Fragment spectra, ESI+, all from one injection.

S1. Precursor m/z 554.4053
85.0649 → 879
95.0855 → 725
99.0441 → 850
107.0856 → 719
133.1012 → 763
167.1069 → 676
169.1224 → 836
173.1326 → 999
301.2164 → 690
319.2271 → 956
Ion C31H56NO7+, likely [M+NH4]+ of C31H52O7; structure open. Retention time: 10.7 min.
Peak assignments: 319.2271 = C20H31O3+; 301.2164 = C20H29O2+; 173.1326 = C13H17+; 169.1224 = C10H17O2+; 107.0856 = C8H11+; 99.0441 = C5H7O2+; 95.0855 = C7H11+; 85.0649 = C5H9O+

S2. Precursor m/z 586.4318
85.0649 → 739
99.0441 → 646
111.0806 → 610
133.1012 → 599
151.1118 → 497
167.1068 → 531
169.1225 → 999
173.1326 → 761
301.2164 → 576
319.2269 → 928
Ion formula probably C32H60NO8+. Retention time: 10.7 min.
Peak assignments: 319.2269 = C20H31O3+; 301.2164 = C20H29O2+; 173.1326 = C13H17+; 169.1225 = C10H17O2+; 111.0806 = C7H11O+; 99.0441 = C5H7O2+; 85.0649 = C5H9O+

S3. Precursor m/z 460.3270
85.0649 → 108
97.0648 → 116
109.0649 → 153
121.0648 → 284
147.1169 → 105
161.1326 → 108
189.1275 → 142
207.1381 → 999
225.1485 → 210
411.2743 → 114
Ion C24H46NO7+, likely [M+NH4]+ of C24H42O7; structure open. Retention time: 10.7 min.
Peak assignments: 411.2743 = C23H39O6+ (loss of CH7NO); 225.1485 = C13H21O3+; 207.1381 = C13H19O2+; 189.1275 = C13H17O+; 161.1326 = C12H17+; 109.0649 = C7H9O+; 97.0648 = C6H9O+; 85.0649 = C5H9O+

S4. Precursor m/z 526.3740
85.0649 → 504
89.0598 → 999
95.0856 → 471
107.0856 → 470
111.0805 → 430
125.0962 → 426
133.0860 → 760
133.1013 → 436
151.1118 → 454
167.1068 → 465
Ion C29H52NO7+, likely [M+NH4]+ of C29H48O7; structure open. Retention time: 10.8 min.
Peak assignments: 111.0805 = C7H11O+; 107.0856 = C8H11+; 95.0856 = C7H11+; 85.0649 = C5H9O+

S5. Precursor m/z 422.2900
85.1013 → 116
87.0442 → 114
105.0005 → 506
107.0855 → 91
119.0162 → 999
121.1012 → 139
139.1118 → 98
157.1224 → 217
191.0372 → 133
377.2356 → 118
Ion formula probably C24H40NO5+. This scan alone may not settle the call. Much of the strong signal is not assigned to this ion. Retention time: 10.9 min.

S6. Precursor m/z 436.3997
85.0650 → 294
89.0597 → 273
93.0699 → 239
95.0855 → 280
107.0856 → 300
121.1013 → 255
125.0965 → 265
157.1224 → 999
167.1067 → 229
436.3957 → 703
Fragments with one fitting formula: 157.1224 C9H17O2+, 107.0856 C8H11+, 95.0855 C7H11+, 93.0699 C7H9+, 89.0597 C4H9O2+, 85.0650 C5H9O+. Possible markers: 89.0597 (polyethylene glycol unit). Formula: undetermined. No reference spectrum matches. Retention time: 10.9 min.

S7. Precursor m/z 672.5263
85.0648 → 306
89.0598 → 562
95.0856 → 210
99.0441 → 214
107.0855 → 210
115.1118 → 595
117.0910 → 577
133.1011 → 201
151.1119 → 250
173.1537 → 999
Ion C34H74NO11+, likely [M+NH4]+ of C34H70O11; structure open. Class: Organooxygen compounds. This scan alone may not settle the call. Retention time: 11.0 min.
Peak assignments: 173.1537 = C10H21O2+; 117.0910 = C6H13O2+; 115.1118 = C7H15O+; 107.0855 = C8H11+; 99.0441 = C5H7O2+; 95.0856 = C7H11+; 89.0598 = C4H9O2+; 85.0648 = C5H9O+

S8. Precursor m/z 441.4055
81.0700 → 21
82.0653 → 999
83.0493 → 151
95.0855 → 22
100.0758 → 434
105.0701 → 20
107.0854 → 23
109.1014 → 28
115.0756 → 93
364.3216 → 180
Ion formula probably C26H53N2O3+. Retention time: 11.5 min.
Peak assignments: 364.3216 = C23H42NO2+ (loss of C3H11NO); 115.0756 = C6H11O2+; 100.0758 = C5H10NO+; 83.0493 = C5H7O+; 82.0653 = C5H8N+

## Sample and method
Source given for the study: environmental samples
MS platform: Q Exactive
Study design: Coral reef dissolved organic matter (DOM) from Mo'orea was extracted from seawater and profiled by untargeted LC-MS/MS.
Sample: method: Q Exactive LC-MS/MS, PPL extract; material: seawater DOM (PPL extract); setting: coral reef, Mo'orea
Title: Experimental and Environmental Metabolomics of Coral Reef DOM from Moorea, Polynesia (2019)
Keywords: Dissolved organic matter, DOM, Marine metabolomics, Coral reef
